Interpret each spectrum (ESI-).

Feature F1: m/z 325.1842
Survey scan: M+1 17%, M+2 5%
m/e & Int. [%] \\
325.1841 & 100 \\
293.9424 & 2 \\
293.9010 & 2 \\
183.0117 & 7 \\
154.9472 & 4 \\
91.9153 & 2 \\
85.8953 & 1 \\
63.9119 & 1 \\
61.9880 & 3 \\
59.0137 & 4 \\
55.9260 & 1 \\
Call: Best ion formula, uncertain: C18H29O3S-. Elutes at 137 s. Collision energy 30.

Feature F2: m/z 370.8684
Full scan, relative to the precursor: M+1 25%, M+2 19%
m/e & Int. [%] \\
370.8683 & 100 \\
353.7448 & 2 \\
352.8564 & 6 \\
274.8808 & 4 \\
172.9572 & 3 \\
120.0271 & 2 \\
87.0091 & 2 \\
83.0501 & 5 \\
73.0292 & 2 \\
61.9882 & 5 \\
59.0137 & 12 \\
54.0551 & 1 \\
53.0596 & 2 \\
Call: Probably not a sample metabolite as such: salt cluster ion, C2H4N2O10Cl2Na2K-. Estimated probability 0.81. Elutes at 137 s. Collision energy 30.

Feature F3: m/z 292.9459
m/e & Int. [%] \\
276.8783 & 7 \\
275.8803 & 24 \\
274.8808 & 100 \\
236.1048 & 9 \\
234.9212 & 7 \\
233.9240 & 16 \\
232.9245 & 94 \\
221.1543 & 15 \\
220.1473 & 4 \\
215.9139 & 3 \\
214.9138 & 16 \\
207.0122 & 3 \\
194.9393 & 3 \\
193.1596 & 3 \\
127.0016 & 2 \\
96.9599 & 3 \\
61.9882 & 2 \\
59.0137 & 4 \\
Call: Likely inorganic or metal-containing ion. Estimated probability 0.80. The spectrum may be mixed. Elutes at 138 s. Collision energy 30.

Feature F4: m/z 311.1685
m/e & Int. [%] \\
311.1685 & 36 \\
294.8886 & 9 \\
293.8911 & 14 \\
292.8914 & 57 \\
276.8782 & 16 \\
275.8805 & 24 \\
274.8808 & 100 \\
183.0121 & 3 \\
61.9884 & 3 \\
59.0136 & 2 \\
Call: Likely formula C17H28O3S ([M-H]-, ion C17H27O3S-). Much of the strong signal is not assigned to this ion. The spectrum may be mixed. Elutes at 138 s. Collision energy 30.

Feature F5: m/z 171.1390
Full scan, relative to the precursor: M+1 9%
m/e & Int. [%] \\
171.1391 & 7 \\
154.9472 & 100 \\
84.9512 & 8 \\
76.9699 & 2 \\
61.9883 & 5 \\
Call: Likely formula C10H20O2 ([M-H]-, ion C10H19O2-). Much of the strong signal is not assigned to this ion. Elutes at 138 s. Collision energy 30.

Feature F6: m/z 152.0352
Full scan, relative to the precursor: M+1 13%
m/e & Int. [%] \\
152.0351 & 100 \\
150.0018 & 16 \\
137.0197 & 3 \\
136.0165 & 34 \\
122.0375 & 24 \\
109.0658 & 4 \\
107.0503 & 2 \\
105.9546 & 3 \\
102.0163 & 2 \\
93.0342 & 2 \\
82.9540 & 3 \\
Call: [M-H]- of C7H7NO3; a weak lead is 4-methyl-2-nitrophenol, Cc1ccc(O)c([N+](=O)[O-])c1 or something close to it. Elutes at 138 s. Collision energy 30.

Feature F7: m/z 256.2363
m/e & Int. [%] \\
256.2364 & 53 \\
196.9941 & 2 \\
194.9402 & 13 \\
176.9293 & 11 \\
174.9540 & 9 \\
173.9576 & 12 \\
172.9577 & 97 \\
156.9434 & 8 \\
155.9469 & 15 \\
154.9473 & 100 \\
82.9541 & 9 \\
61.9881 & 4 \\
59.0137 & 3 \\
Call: Ion formula C16H31O2-; adduct and structure open. The selected precursor is its M+1 isotope peak. Elutes at 139 s. Collision energy 30.

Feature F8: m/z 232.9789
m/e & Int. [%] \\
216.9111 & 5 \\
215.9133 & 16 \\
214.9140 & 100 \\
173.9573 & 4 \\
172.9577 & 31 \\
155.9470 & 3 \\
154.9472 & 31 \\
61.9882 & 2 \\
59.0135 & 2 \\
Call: Likely inorganic or metal-containing ion. Estimated probability 0.80. The spectrum may be mixed. Elutes at 140 s. Collision energy 30.

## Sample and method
Organism or sample type: Homo sapiens
MS platform: Thermo Q Exactive Orbitrap
Sample: treatment: ayahuasca; clinical group: treatment-resistant depression; material: blood serum; sample source: Blood serum
Dataset: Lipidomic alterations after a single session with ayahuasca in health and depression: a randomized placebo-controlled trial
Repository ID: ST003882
